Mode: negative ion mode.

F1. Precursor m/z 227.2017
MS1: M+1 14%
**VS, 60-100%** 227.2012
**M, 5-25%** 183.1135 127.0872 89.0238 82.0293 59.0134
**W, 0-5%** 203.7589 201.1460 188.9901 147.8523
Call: Likely formula C14H28O2 ([M-H]-, ion C14H27O2-). It comes off at 2.4 min. Energy setting: 35.

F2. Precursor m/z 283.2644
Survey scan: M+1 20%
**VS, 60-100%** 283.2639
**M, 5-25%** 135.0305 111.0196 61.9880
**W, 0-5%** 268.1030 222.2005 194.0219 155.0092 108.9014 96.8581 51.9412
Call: Ion formula probably C18H35O2-. It comes off at 2.4 min. Energy setting: 35.

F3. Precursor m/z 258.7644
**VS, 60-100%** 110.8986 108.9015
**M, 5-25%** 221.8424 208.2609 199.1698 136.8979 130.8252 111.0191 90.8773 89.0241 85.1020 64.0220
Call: No confident match or formula. The spectrum may be mixed. It comes off at 2.4 min. Energy setting: 35.

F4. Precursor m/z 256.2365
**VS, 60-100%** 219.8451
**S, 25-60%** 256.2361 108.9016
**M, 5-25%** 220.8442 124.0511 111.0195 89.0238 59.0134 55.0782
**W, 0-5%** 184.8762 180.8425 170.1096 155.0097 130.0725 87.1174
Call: The ion is C16H31O2-. The selected precursor is its M+1 isotope peak. The spectrum may be mixed. It comes off at 2.4 min. Energy setting: 35.

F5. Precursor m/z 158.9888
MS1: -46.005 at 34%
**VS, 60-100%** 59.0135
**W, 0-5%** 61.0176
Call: Tentative formulas, best first: C3H8ClO3S- (score 0.10, explains 54%). It comes off at 2.4 min. Energy setting: 35.

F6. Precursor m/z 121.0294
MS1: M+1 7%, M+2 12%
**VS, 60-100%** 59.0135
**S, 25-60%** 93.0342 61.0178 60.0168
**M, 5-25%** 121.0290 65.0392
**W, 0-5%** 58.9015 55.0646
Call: Likely formula C7H6O2 ([M-H]-, ion C7H5O2-). It comes off at 2.4 min. Energy setting: 35.

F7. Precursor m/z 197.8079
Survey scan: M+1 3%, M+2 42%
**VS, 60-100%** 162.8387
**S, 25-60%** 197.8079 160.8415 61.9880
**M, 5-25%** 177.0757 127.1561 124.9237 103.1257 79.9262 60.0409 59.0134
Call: Likely inorganic or metal-containing ion. This scan alone may not settle the call. It comes off at 2.4 min. Energy setting: 35.

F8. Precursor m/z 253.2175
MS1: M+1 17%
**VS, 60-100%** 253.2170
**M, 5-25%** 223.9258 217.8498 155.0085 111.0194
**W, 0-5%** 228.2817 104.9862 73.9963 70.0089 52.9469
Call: Ion formula probably C16H29O2-. It comes off at 2.4 min. Energy setting: 35.

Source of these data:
Source: Vibrio cholerae
Mass spectrometer: Thermo Fusion Orbitrap
Strain: N16961 background
Method: hilic neg
Material: bacterial cells
Run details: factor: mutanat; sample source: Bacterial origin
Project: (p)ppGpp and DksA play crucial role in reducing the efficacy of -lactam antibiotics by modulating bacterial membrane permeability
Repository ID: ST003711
